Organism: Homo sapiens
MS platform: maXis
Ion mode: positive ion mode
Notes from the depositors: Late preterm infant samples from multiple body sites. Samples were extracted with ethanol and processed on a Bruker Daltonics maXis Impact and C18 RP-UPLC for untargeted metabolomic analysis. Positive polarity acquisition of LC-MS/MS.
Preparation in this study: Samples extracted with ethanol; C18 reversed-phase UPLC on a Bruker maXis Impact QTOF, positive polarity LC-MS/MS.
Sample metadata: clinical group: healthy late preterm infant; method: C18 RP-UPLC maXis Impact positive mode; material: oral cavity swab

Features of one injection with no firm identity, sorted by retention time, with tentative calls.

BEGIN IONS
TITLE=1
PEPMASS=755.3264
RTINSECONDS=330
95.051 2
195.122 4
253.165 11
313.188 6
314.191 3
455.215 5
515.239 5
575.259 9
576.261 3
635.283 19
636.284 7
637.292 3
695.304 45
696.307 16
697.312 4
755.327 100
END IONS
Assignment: Mass differences fit C2H4O2 to 695.304, C6H12O6 to 575.259.

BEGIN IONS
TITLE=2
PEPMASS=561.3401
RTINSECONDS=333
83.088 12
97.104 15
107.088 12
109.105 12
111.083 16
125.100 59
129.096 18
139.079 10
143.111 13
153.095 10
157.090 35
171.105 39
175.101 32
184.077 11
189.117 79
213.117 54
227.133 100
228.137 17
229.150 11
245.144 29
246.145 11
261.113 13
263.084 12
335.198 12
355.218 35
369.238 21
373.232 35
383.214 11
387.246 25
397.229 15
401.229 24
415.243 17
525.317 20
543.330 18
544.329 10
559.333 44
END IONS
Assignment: Mass differences fit H2O to 543.330, 2 H2O to 525.317. Small ions: 107.088 C8H11+.

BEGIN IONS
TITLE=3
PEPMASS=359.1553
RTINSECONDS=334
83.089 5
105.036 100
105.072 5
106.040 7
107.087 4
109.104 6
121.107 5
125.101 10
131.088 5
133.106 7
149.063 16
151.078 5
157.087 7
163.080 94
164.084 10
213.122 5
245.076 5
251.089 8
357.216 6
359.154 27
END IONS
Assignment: Ranked ion formulas (unconfirmed): C18H23N4O2S+, score 0.14.

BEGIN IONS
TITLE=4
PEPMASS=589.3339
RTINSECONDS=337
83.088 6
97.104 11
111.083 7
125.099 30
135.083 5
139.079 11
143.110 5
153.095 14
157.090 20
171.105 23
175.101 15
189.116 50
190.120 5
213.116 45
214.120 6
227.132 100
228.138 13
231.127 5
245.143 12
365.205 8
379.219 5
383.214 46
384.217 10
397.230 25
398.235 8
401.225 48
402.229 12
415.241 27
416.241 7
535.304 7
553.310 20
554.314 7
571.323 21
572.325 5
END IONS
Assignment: Mass differences fit H2O to 571.323, 2 H2O to 553.310.

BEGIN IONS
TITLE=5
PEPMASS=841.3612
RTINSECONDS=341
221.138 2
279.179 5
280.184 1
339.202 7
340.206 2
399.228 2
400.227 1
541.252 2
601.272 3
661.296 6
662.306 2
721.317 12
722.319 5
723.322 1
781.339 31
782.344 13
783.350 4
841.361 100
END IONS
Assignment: Mass differences fit C2H4O2 to 781.339, C6H12O6 to 661.296.

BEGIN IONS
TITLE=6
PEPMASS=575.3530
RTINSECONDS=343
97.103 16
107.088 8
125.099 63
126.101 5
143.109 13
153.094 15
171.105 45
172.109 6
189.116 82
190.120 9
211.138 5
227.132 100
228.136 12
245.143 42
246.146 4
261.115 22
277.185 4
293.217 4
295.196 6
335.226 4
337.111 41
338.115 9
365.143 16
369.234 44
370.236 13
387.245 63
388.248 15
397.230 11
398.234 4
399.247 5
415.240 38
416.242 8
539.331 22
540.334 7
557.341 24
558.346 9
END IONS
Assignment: Mass differences fit H2O to 557.341, 2 H2O to 539.331.

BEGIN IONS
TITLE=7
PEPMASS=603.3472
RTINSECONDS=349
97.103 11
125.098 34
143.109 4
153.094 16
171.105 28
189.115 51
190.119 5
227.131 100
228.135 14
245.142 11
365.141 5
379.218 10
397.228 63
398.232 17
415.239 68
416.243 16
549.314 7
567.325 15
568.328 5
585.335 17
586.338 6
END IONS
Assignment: Ion formula probably C30H51O12+. Much of the strong signal is not assigned to this ion.

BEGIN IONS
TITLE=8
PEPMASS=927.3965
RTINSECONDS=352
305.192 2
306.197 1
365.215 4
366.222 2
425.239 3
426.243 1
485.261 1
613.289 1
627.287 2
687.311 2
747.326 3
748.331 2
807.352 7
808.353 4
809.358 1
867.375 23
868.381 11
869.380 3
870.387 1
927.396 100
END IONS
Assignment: Mass differences fit C2H4O2 to 867.375, C6H12O6 to 747.326.

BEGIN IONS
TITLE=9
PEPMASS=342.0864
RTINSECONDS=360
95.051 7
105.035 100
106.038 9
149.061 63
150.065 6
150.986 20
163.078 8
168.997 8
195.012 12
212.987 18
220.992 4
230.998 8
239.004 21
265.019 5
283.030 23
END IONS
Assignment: No confident match or formula.

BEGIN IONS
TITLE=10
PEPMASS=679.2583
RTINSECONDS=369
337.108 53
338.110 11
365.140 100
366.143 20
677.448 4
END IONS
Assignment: Ranked ion formulas (unconfirmed): C33H43O15+, score 0.32.

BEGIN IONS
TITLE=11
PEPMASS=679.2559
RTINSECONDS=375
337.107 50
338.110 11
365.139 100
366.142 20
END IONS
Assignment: C38H40NaO10+; most likely C19H20O5 as [2M+Na]+. No structure assigned. Another ion of the same compound would help confirm this.

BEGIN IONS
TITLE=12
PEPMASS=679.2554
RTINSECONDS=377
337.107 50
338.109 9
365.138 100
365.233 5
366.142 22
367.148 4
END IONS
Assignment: C38H40NaO10+; most likely C19H20O5 as [2M+Na]+. No structure assigned. Another ion of the same compound would help confirm this.

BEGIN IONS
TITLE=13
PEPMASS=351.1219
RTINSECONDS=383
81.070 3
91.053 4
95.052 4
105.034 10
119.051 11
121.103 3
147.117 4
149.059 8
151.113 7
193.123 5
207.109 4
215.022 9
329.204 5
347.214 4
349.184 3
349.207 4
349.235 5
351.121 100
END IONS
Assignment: Ion formula C21H19O5+; adduct and structure open. A better scan would help confirm this.

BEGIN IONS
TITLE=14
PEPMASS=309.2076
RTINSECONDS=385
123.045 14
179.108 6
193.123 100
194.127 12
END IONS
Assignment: C18H29O4+; most likely C18H28O4 as [M+H]+. No structure assigned.
Peak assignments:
123.045 C7H7O2+
179.108 C11H15O2+
193.123 C12H17O2+

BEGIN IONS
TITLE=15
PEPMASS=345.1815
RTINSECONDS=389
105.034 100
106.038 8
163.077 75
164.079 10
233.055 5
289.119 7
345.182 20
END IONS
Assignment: [M+Na]+ of C15H31O5P; best candidate, uncertain: butyl 3-dibutoxyphosphorylpropanoate, CCCCOC(=O)CCP(=O)(OCCCC)OCCCC. Another ion of the same compound would help confirm this.
Peak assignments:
105.034 C7H5O+
163.077 C10H11O2+
233.055 C7H15NaO5P+
289.119 C11H23NaO5P+
345.182 C15H31NaO5P+ (precursor)
